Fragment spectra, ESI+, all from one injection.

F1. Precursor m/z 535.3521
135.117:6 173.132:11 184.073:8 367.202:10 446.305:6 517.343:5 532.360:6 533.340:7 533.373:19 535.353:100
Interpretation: Losses from the precursor: H2O to 517.343. Fragments with one fitting formula: 173.132 C13H17+. tR 12.0 min.

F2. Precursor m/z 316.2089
107.085:18[C8H11+] 109.101:9[C8H13+] 121.101:7 124.022:11[C6H6NS+] 125.028:7 126.037:6[C6H8NS+] 138.037:21[C7H8NS+] 166.068:7[C9H12NS+] 232.115:22[C14H18NS+ (C6H12 lost)] 316.209:100[precursor]
Interpretation: Ion formula probably C20H30NS+. Confidence 0.51. tR 12.0 min.

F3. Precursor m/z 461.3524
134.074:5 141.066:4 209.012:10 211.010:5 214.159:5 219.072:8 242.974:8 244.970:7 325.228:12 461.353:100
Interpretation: Fragments with one fitting formula: 141.066 C6H9N2O2+. tR 12.1 min.

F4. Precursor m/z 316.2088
81.070:4[C6H9+] 107.086:10[C8H11+] 121.101:5 124.021:8[C6H6NS+] 125.029:6[C6H7NS+•] 126.036:6[C6H8NS+] 138.037:20[C7H8NS+] 166.068:6[C9H12NS+] 232.115:22[C14H18NS+ (C6H12 lost)] 316.209:100[precursor]
Interpretation: Ion formula probably C20H30NS+. Confidence 0.51. tR 12.1 min.

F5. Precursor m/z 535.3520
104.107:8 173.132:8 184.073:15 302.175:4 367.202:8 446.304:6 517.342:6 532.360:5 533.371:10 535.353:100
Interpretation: Losses from the precursor: H2O to 517.342. Fragments with one fitting formula: 173.132 C13H17+, 104.107 C5H14NO+. Commonly read as 104.107 (choline), though other structures fit. tR 12.1 min.

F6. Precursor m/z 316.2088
81.070:6[C6H9+] 107.086:13[C8H11+] 121.101:5 124.021:12[C6H6NS+] 125.029:8[C6H7NS+•] 126.036:7[C6H8NS+] 138.037:24[C7H8NS+] 166.068:8[C9H12NS+] 232.115:21[C14H18NS+ (C6H12 lost)] 316.209:100[precursor]
Interpretation: Ion formula probably C20H30NS+. Confidence 0.51. tR 12.2 min.

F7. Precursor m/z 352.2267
93.070:4[C7H9+] 105.070:31[C8H9+] 120.081:4[C8H10N+] 121.101:4 145.101:4[C11H13+] 170.096:7[C12H12N+] 173.132:8[C13H17+] 332.223:4 350.231:12 352.227:100[precursor]
Interpretation: Likely formula C23H29NO2 ([M+H]+, ion C23H30NO2+). Confidence 0.90. tR 12.2 min.

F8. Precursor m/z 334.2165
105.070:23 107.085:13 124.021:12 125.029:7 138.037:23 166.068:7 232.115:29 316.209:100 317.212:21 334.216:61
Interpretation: Ion formula C23H28NO+; adduct and structure open. A better scan would help confirm this. tR 12.2 min.

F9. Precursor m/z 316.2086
81.070:7[C6H9+] 93.070:6[C7H9+] 107.085:15[C8H11+] 124.021:12[C6H6NS+] 125.029:8[C6H7NS+•] 126.037:8[C6H8NS+] 138.037:27[C7H8NS+] 166.068:8[C9H12NS+] 232.115:24[C14H18NS+ (C6H12 lost)] 316.209:100[precursor]
Interpretation: Ion formula probably C20H30NS+. Confidence 0.51. tR 12.2 min.

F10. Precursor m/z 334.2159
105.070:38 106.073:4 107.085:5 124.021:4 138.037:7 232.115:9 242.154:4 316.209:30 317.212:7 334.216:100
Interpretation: Ion formula C23H28NO+; adduct and structure open. Another ion of the same compound would help confirm this. tR 12.2 min.

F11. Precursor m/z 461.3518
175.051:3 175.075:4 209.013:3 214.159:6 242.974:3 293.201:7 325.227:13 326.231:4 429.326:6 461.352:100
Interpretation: Formula candidates: C31H45N2O+ (score 0.77, explains 43%). If right, neutral C31H44N2O, [M+H]+. Assuming C31H45N2O+: fragments: 429.326 C30H41N2+, 325.227 C21H29N2O+, 293.201 C20H25N2+, 214.159 C15H20N+. Losses from the precursor: CH4O to 429.326. tR 12.2 min.

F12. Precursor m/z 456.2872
147.117:31[C11H15+] 157.101:40[C12H13+] 175.111:90[C12H15O+] 211.088:89[C12H16ClO+] 228.115:41[C12H19ClNO+] 406.251:100[C24H37ClNO2+ (CH6O2 lost)] 408.248:31 424.262:59[C24H39ClNO3+ (CH4O lost)] 438.277:58[C25H41ClNO3+ (H2O lost)] 456.288:80[precursor]
Interpretation: Ion formula probably C25H43ClNO4+. Confidence 0.54. tR 12.2 min.

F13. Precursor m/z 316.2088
81.070:7[C6H9+] 107.086:12[C8H11+] 121.101:8 124.021:9[C6H6NS+] 138.037:19[C7H8NS+] 166.069:8[C9H12NS+] 182.117:11 230.154:13 232.115:19[C14H18NS+ (C6H12 lost)] 316.209:100[precursor]
Interpretation: Ion formula probably C20H30NS+. Confidence 0.51. tR 12.2 min.

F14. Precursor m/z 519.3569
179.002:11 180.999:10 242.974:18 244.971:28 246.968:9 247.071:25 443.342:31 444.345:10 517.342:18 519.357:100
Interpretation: Unknown. tR 12.3 min.

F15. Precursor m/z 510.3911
86.096:12[C5H12N+] 104.107:72[C5H14NO+] 105.110:5 124.999:19[C2H6O4P+] 179.002:4 184.073:36[C5H15NO4P+] 232.953:5 242.973:11 246.968:4 510.391:100[precursor]
Interpretation: Likely formula C26H56NO6P ([M+H]+, ion C26H57NO6P+). Likely class: Glycerophospholipids. A better scan would help confirm this. Confidence 0.91. tR 12.4 min.

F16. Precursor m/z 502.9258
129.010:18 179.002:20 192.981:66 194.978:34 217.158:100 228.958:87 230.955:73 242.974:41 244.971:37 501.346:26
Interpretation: No confident match or formula. tR 12.4 min.

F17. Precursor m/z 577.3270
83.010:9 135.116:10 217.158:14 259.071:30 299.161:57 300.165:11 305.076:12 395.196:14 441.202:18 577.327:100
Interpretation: No confident match or formula. tR 12.4 min.

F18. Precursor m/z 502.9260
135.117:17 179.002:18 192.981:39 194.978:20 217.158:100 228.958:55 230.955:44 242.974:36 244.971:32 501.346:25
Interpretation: Unassigned. tR 12.4 min.

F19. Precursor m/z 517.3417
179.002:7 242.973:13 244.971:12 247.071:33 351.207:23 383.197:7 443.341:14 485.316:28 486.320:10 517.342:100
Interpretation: Ion formula probably C33H45N2O3+. A better scan would help confirm this. tR 12.5 min.

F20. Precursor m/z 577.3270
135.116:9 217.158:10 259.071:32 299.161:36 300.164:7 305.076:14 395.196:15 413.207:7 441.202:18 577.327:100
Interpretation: No annotation. tR 12.5 min.

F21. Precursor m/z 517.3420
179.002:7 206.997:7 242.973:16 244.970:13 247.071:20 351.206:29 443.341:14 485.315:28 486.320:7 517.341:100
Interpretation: Ion formula probably C33H45N2O3+. A better scan would help confirm this. tR 12.5 min.

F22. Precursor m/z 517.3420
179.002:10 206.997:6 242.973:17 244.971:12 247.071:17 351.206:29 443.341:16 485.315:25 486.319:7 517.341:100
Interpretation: Ion formula probably C33H45N2O3+. A better scan would help confirm this. tR 12.5 min.

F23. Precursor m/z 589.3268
135.117:7 180.029:27[C8H6NO4+] 228.174:8[C16H22N+] 270.148:20[C17H20NO2+] 288.159:8[C17H22NO3+] 316.154:50[C18H22NO4+] 317.076:20[C15H13N2O6+] 317.157:9 453.201:11[C25H29N2O6+] 589.326:100[precursor]
Interpretation: Ion formula probably C35H45N2O6+. Confidence 0.65. tR 12.5 min.

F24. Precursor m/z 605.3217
135.116:25 138.054:18[C7H8NO2+] 229.122:13[C15H17O2+] 258.148:16[C16H20NO2+] 274.180:18[C17H24NO2+] 286.143:16[C17H20NO3+] 314.138:10[C18H20NO4+] 332.149:55[C18H22NO5+] 333.152:10 605.321:100[precursor]
Interpretation: Likely formula C35H44N2O7 ([M+H]+, ion C35H45N2O7+). Confidence 0.77. tR 12.5 min.

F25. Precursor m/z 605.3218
135.116:26 138.055:14[C7H8NO2+] 229.122:12[C15H17O2+] 258.148:14[C16H20NO2+] 274.180:18[C17H24NO2+] 286.143:17[C17H20NO3+] 314.138:8[C18H20NO4+] 332.149:53[C18H22NO5+] 333.152:11 605.321:100[precursor]
Interpretation: Likely formula C35H44N2O7 ([M+H]+, ion C35H45N2O7+). Confidence 0.77. tR 12.6 min.

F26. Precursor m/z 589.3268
135.116:9 180.028:25[C8H6NO4+] 270.148:19[C17H20NO2+] 288.159:8[C17H22NO3+] 316.153:51[C18H22NO4+] 317.076:23[C15H13N2O6+] 317.157:9 453.201:12[C25H29N2O6+] 587.297:7 589.326:100[precursor]
Interpretation: Ion formula probably C35H45N2O6+. Confidence 0.65. tR 12.6 min.

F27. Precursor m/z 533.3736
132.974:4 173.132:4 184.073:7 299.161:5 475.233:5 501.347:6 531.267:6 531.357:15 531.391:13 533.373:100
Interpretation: Losses from the precursor: CH4O to 501.347. Fragments with one fitting formula: 173.132 C13H17+. tR 12.6 min.

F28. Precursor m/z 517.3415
349.191:3[C22H25N2O2+] 351.206:2[C22H27N2O2+] 379.238:2[C24H31N2O2+] 441.327:5[C31H41N2+ (C2H4O3 lost)] 442.331:2 443.341:2[C31H43N2+ (C2H2O3 lost)] 485.316:40[C32H41N2O2+ (CH4O lost)] 486.319:15 487.325:3 517.342:100[precursor]
Interpretation: Ion formula probably C33H45N2O3+. Confidence 0.81. tR 12.6 min.

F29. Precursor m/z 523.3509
161.132:7[C12H17+] 184.073:5 290.174:6[C17H24NO3+] 323.212:6[C21H27N2O+] 459.337:16[C31H43N2O+ (CH2O2 + H2O lost)] 460.339:7 505.342:100[C32H45N2O3+ (H2O lost)] 506.345:35 507.349:6 520.358:11
Interpretation: Likely formula C32H46N2O4 ([M+H]+, ion C32H47N2O4+). Confidence 0.79. tR 12.7 min.

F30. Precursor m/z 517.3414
297.159:2[C18H21N2O2+] 349.190:3[C22H25N2O2+] 441.326:5[C31H41N2+ (C2H4O3 lost)] 485.316:39[C32H41N2O2+ (CH4O lost)] 486.319:13 487.323:2 517.341:100[precursor]
Interpretation: Ion formula probably C33H45N2O3+. Confidence 0.81. tR 12.7 min.

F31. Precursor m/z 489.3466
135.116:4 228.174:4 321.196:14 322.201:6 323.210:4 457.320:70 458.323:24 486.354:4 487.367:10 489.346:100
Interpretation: Losses from the precursor: CH4O to 457.320. tR 12.7 min.

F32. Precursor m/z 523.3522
161.132:6[C12H17+] 173.132:5[C13H17+] 290.174:8[C17H24NO3+] 459.337:17[C31H43N2O+ (CH2O2 + H2O lost)] 460.339:6 505.342:100[C32H45N2O3+ (H2O lost)] 506.345:34 507.348:5 520.358:12 521.364:5
Interpretation: Likely formula C32H46N2O4 ([M+H]+, ion C32H47N2O4+). Confidence 0.79. tR 12.7 min.

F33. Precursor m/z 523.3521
161.132:6[C12H17+] 244.169:11[C16H22NO+] 272.164:8[C17H22NO2+] 290.174:6[C17H24NO3+] 323.211:6[C21H27N2O+] 459.337:16[C31H43N2O+ (CH2O2 + H2O lost)] 460.340:6 505.342:100[C32H45N2O3+ (H2O lost)] 506.345:31 520.358:9
Interpretation: Likely formula C32H46N2O4 ([M+H]+, ion C32H47N2O4+). Confidence 0.79. tR 12.8 min.

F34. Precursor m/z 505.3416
161.132:12[C12H17+] 173.131:6 229.122:7[C15H17O2+] 290.176:7[C17H24NO3+] 459.336:12[C31H43N2O+ (CH2O2 lost)] 460.339:6 502.351:13 502.386:6 503.361:13 505.342:100[precursor]
Interpretation: Ion formula probably C32H45N2O3+. Confidence 0.51. tR 12.8 min.

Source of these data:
Organism or sample type: Dysidea (sponge)
Extract: dichloromethane-methanol (1:1)
Method: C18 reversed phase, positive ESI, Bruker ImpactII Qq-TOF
Setting: Solomon Islands
Material: frozen sponge tissue
Title: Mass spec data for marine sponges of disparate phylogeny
Tags: Marine sponge, Natural products
